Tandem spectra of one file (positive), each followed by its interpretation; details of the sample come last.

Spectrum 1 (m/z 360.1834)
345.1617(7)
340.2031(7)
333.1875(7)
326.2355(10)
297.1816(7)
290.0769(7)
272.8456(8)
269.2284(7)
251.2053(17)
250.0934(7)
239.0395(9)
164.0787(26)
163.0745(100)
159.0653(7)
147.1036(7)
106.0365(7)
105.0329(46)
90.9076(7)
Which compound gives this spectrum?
Best ion formula, uncertain: C20H26NO5+. This scan alone may not settle the call. Elutes at 116 s.

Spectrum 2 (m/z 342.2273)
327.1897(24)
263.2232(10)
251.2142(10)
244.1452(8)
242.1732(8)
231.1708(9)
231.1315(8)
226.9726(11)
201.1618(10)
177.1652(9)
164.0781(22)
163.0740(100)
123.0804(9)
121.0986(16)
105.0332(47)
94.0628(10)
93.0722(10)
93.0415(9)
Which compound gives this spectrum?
Best ion formula, uncertain: C18H32NO5+. Elutes at 139 s.

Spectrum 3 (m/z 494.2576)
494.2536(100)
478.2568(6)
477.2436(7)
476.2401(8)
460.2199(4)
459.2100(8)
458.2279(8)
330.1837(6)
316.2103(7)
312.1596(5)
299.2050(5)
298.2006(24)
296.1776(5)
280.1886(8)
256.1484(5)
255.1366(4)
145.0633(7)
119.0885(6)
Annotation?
Best ion formula, uncertain: C20H41NNaO11+. Another ion of the same compound would help confirm this. Elutes at 153 s.

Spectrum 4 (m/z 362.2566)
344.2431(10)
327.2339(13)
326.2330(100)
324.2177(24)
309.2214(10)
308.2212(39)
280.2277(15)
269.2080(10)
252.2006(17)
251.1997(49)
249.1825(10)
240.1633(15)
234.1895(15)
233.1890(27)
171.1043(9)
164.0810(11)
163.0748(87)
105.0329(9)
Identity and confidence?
Mass differences fit 2 H2O to 326.2330, 3 H2O to 308.2212. Best ion formula, uncertain: C18H36NO6+. Elutes at 154 s.

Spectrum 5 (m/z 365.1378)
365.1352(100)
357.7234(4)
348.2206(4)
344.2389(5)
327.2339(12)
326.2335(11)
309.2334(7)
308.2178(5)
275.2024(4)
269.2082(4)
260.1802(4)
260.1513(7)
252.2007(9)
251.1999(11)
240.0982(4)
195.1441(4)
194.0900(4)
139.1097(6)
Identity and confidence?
Best ion formula, uncertain: C20H22NaO5+. Another ion of the same compound would help confirm this. Elutes at 203 s.

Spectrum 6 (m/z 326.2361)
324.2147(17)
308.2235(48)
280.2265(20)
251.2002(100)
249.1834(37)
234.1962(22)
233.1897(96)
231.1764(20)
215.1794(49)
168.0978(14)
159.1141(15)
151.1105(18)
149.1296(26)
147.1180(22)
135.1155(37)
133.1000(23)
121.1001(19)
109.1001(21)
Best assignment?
Mass differences fit H2O to 308.2235. Best ion formula, uncertain: C18H32NO4+. Elutes at 210 s.

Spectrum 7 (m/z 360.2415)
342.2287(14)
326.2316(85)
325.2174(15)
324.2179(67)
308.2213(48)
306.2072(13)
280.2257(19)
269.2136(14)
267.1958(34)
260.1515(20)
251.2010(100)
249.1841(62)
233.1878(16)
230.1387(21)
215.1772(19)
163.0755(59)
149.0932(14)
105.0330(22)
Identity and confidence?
Mass differences fit H2O to 342.2287, 2 H2O to 324.2179, 3 H2O to 306.2072. Best ion formula, uncertain: C18H34NO6+. Elutes at 210 s.

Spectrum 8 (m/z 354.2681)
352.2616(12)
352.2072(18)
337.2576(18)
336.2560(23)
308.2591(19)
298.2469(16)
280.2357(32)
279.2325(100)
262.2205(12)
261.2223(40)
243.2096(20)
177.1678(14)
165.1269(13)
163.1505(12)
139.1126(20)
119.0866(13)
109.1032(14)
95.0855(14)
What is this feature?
Mass differences fit H2O to 336.2560, CH2O2 to 308.2591, C2H5NO2 to 279.2325. Best ion formula, uncertain: C20H36NO4+. Elutes at 229 s.

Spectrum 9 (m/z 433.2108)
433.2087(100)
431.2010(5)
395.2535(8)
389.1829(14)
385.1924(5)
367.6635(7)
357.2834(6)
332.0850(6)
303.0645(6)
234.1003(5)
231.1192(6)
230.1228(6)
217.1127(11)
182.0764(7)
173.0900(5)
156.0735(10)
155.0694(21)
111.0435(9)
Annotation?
Best ion formula, uncertain: C20H33O10+. This scan alone may not settle the call. Elutes at 241 s.

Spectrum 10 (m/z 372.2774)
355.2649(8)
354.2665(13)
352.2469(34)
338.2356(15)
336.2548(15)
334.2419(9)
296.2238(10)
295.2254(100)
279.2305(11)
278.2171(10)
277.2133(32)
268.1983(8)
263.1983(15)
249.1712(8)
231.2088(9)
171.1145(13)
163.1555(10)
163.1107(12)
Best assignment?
Mass differences fit H2O to 354.2665, 2 H2O to 336.2548. Best ion formula, uncertain: C20H38NO5+. Elutes at 244 s.

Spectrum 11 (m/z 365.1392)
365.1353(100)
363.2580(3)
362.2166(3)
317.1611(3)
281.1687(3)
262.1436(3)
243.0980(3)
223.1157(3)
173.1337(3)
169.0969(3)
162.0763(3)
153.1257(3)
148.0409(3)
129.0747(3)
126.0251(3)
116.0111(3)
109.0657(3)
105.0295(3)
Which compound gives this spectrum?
Best ion formula, uncertain: C20H22NaO5+. Another ion of the same compound would help confirm this. Elutes at 246 s.

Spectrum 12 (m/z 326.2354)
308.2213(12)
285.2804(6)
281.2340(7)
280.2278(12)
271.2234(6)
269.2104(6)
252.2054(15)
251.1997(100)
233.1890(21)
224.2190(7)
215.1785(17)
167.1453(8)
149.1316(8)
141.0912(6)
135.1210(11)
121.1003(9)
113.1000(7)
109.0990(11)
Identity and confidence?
Mass differences fit H2O to 308.2213, CH2O2 to 280.2278. Best ion formula, uncertain: C18H32NO4+. Elutes at 252 s.

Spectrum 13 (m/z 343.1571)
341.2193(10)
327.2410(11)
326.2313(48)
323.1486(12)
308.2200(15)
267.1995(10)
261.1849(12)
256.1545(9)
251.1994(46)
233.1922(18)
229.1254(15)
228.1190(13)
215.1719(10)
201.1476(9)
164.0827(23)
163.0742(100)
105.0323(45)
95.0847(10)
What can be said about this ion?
Composition C20H23O5+; not identified further. This scan alone may not settle the call. Much of the strong signal is not assigned to this ion. Elutes at 269 s.

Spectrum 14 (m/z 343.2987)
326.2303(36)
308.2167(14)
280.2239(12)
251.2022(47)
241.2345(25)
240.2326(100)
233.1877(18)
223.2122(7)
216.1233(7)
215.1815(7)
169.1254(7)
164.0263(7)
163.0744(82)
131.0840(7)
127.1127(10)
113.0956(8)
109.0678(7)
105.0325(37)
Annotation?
Best ion formula, uncertain: C19H39N2O3+. This scan alone may not settle the call. Elutes at 275 s.

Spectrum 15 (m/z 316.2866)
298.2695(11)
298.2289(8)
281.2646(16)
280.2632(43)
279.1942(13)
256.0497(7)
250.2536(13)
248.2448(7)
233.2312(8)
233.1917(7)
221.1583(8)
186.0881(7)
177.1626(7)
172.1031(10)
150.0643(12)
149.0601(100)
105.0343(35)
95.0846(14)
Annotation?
Mass differences fit 2 H2O to 280.2632. Best ion formula, uncertain: C18H38NO3+. This scan alone may not settle the call. Elutes at 281 s.

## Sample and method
Organism or sample type: Homo sapiens
Instrument: maXis
Run details: material: skin swab
Dataset: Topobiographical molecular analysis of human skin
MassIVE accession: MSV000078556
